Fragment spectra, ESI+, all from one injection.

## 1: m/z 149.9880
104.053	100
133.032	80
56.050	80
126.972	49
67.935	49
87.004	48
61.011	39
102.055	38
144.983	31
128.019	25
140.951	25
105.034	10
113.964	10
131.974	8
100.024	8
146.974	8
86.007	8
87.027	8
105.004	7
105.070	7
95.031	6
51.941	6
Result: Formula: undetermined. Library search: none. Eluted at 459 s.

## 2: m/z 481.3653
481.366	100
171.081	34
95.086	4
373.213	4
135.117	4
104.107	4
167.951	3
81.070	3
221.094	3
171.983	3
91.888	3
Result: Low-mass fragments fit 135.117 C10H15+, 104.107 C5H14NO+, 95.086 C7H11+, 81.070 C6H9+. Tentative formulas, best first: C27H49N2O5+ (67% of fragment height). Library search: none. Eluted at 462 s.

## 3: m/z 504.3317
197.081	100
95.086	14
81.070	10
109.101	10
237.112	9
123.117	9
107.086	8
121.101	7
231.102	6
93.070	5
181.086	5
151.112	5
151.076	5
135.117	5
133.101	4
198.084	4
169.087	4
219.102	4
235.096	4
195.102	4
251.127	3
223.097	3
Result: Ion C29H46NO6+, likely [M+NH4]+ of C29H42O6; structure open. Estimated probability 0.89. Eluted at 462 s.
Assigned peaks: 81.070 C6H9+; 93.070 C7H9+; 95.086 C7H11+; 107.086 C8H11+; 109.101 C8H13+; 121.101 C9H13+; 123.117 C9H15+; 133.101 C10H13+; 135.117 C10H15+; 151.076 C9H11O2+; 151.112 C10H15O+; 181.086 C10H13O3+; 197.081 C10H13O4+; 231.102 C14H15O3+; 237.112 C13H17O4+

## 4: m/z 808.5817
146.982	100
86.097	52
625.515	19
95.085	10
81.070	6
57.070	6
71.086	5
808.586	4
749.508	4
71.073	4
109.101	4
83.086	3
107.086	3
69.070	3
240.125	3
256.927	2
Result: Ion C44H84NNaO8P+, likely [M+Na]+ of C44H84NO8P; structure open. Likely class: Glycerophospholipids. Estimated probability 0.83. Eluted at 463 s.
Assigned peaks: 57.070 C4H9+; 71.086 C5H11+; 81.070 C6H9+; 86.097 C5H12N+; 95.085 C7H11+; 146.982 C2H5NaO4P+; 749.508 C41H75NaO8P+; 808.586 precursor

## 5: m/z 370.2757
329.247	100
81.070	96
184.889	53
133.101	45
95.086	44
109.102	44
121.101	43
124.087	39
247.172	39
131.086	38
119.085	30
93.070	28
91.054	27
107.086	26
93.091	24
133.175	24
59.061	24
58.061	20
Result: Low-mass fragments fit 133.101 C10H13+, 131.086 C10H11+, 121.101 C9H13+, 119.085 C9H11+, 109.102 C8H13+, 107.086 C8H11+, 95.086 C7H11+, 93.070 C7H9+, 91.054 C7H7+, 81.070 C6H9+, 59.061 C2H7N2+. Possible markers: 91.054 (benzyl or tropylium). Formula: undetermined. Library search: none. Eluted at 465 s.

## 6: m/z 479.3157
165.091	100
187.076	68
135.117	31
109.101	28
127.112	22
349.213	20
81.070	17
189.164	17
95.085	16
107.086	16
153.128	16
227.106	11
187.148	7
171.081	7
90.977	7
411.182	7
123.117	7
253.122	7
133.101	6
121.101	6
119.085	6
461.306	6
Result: Ion formula probably C31H43O4+. This ion alone may not settle the call. Estimated probability 0.71. Eluted at 467 s.
Assigned peaks: 81.070 C6H9+; 95.085 C7H11+; 107.086 C8H11+; 109.101 C8H13+; 119.085 C9H11+; 121.101 C9H13+; 123.117 C9H15+; 127.112 C8H15O+; 133.101 C10H13+; 135.117 C10H15+; 153.128 C10H17O+; 165.091 C10H13O2+; 171.081 C12H11O+; 187.076 C12H11O2+; 187.148 C14H19+; 189.164 C14H21+; 227.106 C15H15O2+; 253.122 C17H17O2+; 461.306 C31H41O3+

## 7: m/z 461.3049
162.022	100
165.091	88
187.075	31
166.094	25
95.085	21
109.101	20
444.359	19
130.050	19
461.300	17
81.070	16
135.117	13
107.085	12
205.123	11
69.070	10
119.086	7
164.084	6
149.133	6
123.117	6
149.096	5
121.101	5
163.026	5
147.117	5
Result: Low-mass fragments fit 149.133 C11H17+, 135.117 C10H15+, 130.050 C5H8NO3+, 123.117 C9H15+, 121.101 C9H13+, 119.086 C9H11+, 109.101 C8H13+, 107.085 C8H11+, 95.085 C7H11+, 81.070 C6H9+, 69.070 C5H9+. Tentative formulas, best first: C23H45N2O5S+ (95% of fragment height). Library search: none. Eluted at 469 s.

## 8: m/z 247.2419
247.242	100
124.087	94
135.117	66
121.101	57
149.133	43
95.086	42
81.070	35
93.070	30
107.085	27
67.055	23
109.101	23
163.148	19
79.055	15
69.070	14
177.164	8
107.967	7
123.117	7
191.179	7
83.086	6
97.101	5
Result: Composition C18H31+; not identified further. Estimated probability 1.00. Eluted at 476 s.
Assigned peaks: 67.055 C5H7+; 69.070 C5H9+; 79.055 C6H7+; 81.070 C6H9+; 83.086 C6H11+; 93.070 C7H9+; 95.086 C7H11+; 97.101 C7H13+; 107.085 C8H11+; 109.101 C8H13+; 121.101 C9H13+; 123.117 C9H15+; 135.117 C10H15+; 149.133 C11H17+; 163.148 C12H19+; 177.164 C13H21+; 191.179 C14H23+; 247.242 precursor

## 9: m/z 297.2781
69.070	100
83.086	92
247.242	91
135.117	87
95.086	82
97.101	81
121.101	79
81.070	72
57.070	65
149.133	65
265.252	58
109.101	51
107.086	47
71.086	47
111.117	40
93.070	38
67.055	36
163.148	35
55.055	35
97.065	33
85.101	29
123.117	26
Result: Tentatively the lipid FA 18:1 methyl ester (C19H36O2, [M+H]+). Estimated probability 0.65. Eluted at 476 s.
Assigned peaks: 55.055 C4H7+; 57.070 C4H9+; 67.055 C5H7+; 69.070 C5H9+; 71.086 C5H11+; 81.070 C6H9+; 83.086 C6H11+; 85.101 C6H13+; 93.070 C7H9+; 95.086 C7H11+; 97.065 C6H9O+; 97.101 C7H13+; 107.086 C8H11+; 109.101 C8H13+; 111.117 C8H15+; 121.101 C9H13+; 123.117 C9H15+; 135.117 C10H15+; 149.133 C11H17+; 163.148 C12H19+; 247.242 C18H31+; 265.252 C18H33O+

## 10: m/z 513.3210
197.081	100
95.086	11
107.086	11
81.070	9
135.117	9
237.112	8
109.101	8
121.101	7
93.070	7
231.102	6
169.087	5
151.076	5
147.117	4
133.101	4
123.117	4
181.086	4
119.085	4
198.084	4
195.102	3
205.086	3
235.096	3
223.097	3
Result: Ion formula probably C31H45O6+. Estimated probability 0.78. Eluted at 478 s.
Assigned peaks: 81.070 C6H9+; 93.070 C7H9+; 95.086 C7H11+; 107.086 C8H11+; 109.101 C8H13+; 121.101 C9H13+; 133.101 C10H13+; 135.117 C10H15+; 147.117 C11H15+; 151.076 C9H11O2+; 169.087 C9H13O3+; 197.081 C10H13O4+; 231.102 C14H15O3+; 237.112 C13H17O4+

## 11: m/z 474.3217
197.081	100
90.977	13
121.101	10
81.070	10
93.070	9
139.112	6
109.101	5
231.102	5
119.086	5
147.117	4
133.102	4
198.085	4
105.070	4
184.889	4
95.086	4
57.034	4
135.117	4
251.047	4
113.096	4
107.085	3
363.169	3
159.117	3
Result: Tentative formulas, best first: C28H44NO5+ (82% of fragment height). If C28H44NO5+: peaks explained: 231.102 C14H15O3+, 197.081 C10H13O4+, 147.117 C11H15+, 139.112 C9H15O+, 133.102 C10H13+, 121.101 C9H13+, 119.086 C9H11+, 109.101 C8H13+, 105.070 C8H9+, 93.070 C7H9+, 81.070 C6H9+. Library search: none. Eluted at 479 s.

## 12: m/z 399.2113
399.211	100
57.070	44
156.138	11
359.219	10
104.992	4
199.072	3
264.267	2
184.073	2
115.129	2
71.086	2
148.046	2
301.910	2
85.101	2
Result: Low-mass fragments fit 57.070 C4H9+. Tentative formulas, best first: C19H31N2O7+ (79% of fragment height). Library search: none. Eluted at 486 s.

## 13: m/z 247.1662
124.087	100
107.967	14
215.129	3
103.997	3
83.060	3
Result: Ion formula probably C12H19N6+. A better scan would help confirm this. Estimated probability 0.87. Eluted at 496 s.
Assigned peaks: 124.087 C6H10N3+

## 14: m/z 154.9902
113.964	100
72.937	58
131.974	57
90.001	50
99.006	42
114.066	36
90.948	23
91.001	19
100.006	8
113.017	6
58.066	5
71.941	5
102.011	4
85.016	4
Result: Likely iron adduct ion: FeC4H7N2O+. Estimated probability 0.93. Eluted at 499 s.

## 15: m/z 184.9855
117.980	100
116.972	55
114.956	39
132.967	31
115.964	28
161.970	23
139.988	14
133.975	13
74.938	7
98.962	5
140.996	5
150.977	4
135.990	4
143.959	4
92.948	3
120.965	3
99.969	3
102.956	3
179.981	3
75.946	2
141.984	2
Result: Likely inorganic or metal-containing ion. Estimated probability 0.80. Eluted at 502 s.

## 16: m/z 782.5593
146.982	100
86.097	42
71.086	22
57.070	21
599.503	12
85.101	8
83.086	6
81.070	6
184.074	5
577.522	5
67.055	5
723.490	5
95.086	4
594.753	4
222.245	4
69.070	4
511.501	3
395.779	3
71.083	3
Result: Low-mass fragments fit 86.097 C5H12N+, 85.101 C6H13+, 83.086 C6H11+, 81.070 C6H9+, 71.086 C5H11+, 57.070 C4H9+. Formula: undetermined. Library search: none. Eluted at 502 s.

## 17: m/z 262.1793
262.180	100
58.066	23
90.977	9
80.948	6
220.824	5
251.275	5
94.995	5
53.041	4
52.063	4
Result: Ion formula probably C16H24NO2+. A better scan would help confirm this. Eluted at 504 s.

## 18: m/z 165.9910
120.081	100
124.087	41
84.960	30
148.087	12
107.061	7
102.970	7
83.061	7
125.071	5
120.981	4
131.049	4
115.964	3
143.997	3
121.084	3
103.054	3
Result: Formula: undetermined. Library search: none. Eluted at 508 s.

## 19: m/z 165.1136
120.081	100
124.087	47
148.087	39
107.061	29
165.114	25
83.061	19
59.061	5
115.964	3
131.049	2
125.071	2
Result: Composition C8H13N4+; not identified further. Estimated probability 1.00. Eluted at 510 s.
Assigned peaks: 59.061 C2H7N2+; 83.061 C4H7N2+; 107.061 C6H7N2+; 124.087 C6H10N3+; 148.087 C8H10N3+; 165.114 precursor

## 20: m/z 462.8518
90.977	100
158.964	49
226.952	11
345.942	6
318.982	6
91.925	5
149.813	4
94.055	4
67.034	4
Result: Likely salt cluster ion: C4H8O10Cl2Na6K+. Estimated probability 0.87. Eluted at 521 s.

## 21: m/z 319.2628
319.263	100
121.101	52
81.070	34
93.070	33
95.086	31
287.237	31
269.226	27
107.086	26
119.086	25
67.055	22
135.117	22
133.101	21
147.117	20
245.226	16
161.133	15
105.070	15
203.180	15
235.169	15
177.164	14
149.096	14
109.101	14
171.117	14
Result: Tentatively the lipid FA 20:3;O methyl ester (C21H36O3, [M+H-H2O]+). Estimated probability 0.74. Eluted at 522 s.
Assigned peaks: 67.055 C5H7+; 81.070 C6H9+; 93.070 C7H9+; 95.086 C7H11+; 105.070 C8H9+; 107.086 C8H11+; 109.101 C8H13+; 119.086 C9H11+; 121.101 C9H13+; 133.101 C10H13+; 135.117 C10H15+; 147.117 C11H15+; 149.096 C10H13O+; 161.133 C12H17+; 171.117 C13H15+; 177.164 C13H21+; 203.180 C15H23+; 235.169 C15H23O2+; 245.226 C18H29+; 269.226 C20H29+; 287.237 C20H31O+; 319.263 precursor

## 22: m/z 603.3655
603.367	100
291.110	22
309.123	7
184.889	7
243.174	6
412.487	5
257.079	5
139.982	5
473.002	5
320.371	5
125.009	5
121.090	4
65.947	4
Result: Composition C36H52NaO6+; not identified further. This ion alone may not settle the call. Eluted at 527 s.
